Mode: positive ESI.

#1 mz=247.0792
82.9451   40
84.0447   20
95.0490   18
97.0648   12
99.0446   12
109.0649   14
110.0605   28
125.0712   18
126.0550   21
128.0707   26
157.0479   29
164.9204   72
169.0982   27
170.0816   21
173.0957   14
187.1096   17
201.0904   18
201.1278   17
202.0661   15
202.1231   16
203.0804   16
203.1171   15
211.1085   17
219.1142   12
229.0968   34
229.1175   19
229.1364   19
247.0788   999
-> By mass alone: 170.0816 C8H12NO3+, 128.0707 C6H10NO2+, 126.0550 C6H8NO2+, 125.0712 C6H9N2O+, 110.0605 C6H8NO+, 109.0649 C7H9O+, 97.0648 C6H9O+, 95.0490 C6H7O+, 84.0447 C4H6NO+. Commonly read as 84.0447 (glutamate or glutamine fragment), though other structures fit. RT 47 s.

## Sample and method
Source given for the study: Ocean Environmental Samples
MS platform: Q Exactive
Method: Q Exactive
Title: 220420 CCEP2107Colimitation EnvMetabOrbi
